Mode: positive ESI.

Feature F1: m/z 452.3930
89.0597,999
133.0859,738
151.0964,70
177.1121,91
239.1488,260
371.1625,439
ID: [M+NH4]+ of C24H50O6; a weak lead is CCCCCCCCCCCCCCOCCOCCOCCOCCOCCO or something close to it. Likely class: Organooxygen compounds. Confidence 0.67. Observed at 8.7 min.
Structure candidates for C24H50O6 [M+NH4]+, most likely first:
CCCCCCCCCCCCCCOCCOCCOCCOCCOCCO 0.67
something else 0.33
Assigned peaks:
151.0964 C6H15O4+
239.1488 C10H23O6+

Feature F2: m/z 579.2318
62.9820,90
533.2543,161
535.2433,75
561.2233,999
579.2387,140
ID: Mass differences fit H2O to 561.2233. Formula candidates: C31H35N2O9+ 0.58. If right, neutral C31H34N2O9, [M+H]+. If C31H35N2O9+: assigned ions: 561.2233 C31H33N2O8+, 535.2433 C30H35N2O7+. Observed at 9.1 min.

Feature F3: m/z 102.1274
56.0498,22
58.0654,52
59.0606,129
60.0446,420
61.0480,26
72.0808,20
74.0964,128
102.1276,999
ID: Composition C6H16N+; not identified further. Observed at 8.7 min.

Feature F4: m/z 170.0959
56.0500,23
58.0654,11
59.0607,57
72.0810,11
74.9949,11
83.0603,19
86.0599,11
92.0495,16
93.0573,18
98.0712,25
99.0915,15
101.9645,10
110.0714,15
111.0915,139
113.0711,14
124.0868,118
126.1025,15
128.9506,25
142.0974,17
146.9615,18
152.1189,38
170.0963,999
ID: Composition C12H12N+; not identified further. This scan alone may not settle the call. Observed at 8.9 min.

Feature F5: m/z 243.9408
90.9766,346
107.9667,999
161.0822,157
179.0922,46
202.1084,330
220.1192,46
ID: Reads as salt cluster ion (C2H2NO7Na4+). Confidence 0.96. Observed at 9.3 min.

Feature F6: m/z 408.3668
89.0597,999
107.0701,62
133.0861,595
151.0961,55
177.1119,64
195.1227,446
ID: [M+NH4]+ of C22H46O5; a weak lead is 2-[2-[2-(2-tetradecoxyethoxy)ethoxy]ethoxy]ethanol, CCCCCCCCCCCCCCOCCOCCOCCOCCO or something close to it. Likely class: Organooxygen compounds. Confidence 0.65. Observed at 8.8 min.
Structure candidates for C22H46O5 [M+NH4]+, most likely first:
2-[2-[2-(2-tetradecoxyethoxy)ethoxy]ethoxy]ethanol, CCCCCCCCCCCCCCOCCOCCOCCOCCO 0.65
something else 0.35
Assigned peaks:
107.0701 C4H11O3+
151.0961 C6H15O4+
195.1227 C8H19O5+

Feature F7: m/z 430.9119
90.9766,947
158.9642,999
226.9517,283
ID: Reads as salt cluster ion (C6H6O12Na7+). Confidence 0.84. Observed at 9.3 min.

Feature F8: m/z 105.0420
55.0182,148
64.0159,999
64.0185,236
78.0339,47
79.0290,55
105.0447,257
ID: Ion formula probably C4H6N2Na+. This scan alone may not settle the call. Confidence 0.87. Observed at 9.3 min.
Assigned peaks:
64.0159 C2H3NNa+ loss of C2H3N
64.0185 C4H2N+ loss of H4NNa

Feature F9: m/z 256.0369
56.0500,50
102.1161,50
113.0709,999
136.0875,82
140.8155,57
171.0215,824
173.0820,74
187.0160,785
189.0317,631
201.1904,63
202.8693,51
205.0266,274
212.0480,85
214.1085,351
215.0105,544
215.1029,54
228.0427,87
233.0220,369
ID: Fragments with one fitting formula: 113.0709 C5H9N2O+. Observed at 8.9 min.

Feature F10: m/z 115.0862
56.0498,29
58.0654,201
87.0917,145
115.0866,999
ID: Tentatively 1,3-Dimethyl-2-imidazolidinone, CN1CCN(C)C1=O (C5H10N2O, [M+H]+). Confidence 0.68. Observed at 9.1 min.
Structure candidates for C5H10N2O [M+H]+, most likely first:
1,3-Dimethyl-2-imidazolidinone, CN1CCN(C)C1=O 0.68
1-methylpiperazin-2-one, CN1CCNCC1=O 0.07
something else 0.25
Assigned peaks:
56.0498 C3H6N+ loss of C2H5NO
58.0654 C3H8N+ loss of C2H3NO
87.0917 C4H11N2+ loss of CO
115.0866 C5H11N2O+ (precursor)

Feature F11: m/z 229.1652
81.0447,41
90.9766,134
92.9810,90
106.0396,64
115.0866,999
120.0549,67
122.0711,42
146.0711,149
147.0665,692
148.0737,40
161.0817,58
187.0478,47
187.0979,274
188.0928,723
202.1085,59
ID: Composition C10H21N4O2+; not identified further. This scan alone may not settle the call. Some main peaks are unassigned, so the spectrum may be mixed. Observed at 9.0 min.

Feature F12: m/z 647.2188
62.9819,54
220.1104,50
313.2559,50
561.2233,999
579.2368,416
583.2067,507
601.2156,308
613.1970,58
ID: Mass differences fit CH2O2 to 601.2156, CH2O2 + H2O to 583.2067. Observed at 9.1 min.

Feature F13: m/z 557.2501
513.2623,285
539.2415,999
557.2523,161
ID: Mass differences fit H2O to 539.2415, CO2 to 513.2623. Formula candidates: C26H41N2O9S+ 0.52. If right, neutral C26H40N2O9S, [M+H]+. If C26H41N2O9S+: assigned ions: 539.2415 C26H39N2O8S+, 513.2623 C25H41N2O7S+. Observed at 9.1 min.

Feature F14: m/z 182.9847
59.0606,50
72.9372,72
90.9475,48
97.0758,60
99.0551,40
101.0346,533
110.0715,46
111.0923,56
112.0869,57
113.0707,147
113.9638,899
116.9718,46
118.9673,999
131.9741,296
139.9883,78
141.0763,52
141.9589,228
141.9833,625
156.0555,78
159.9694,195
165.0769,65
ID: Reads as inorganic or metal-containing ion. Confidence 0.80. Observed at 9.1 min.

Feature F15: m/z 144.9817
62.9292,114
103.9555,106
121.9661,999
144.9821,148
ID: Reads as inorganic or metal-containing ion. Confidence 0.80. Observed at 9.0 min.

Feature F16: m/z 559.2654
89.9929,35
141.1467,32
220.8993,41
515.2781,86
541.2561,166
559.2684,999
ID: Mass differences fit H2O to 541.2561, CO2 to 515.2781. Observed at 9.2 min.

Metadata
Organism: Equus quagga boehmi
Instrument: Q Exactive
Material: feces
Method: LC-MS/MS, Q Exactive, DDA
Extract: 50% methanol
Project: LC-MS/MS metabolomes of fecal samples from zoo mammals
Keywords: Feces
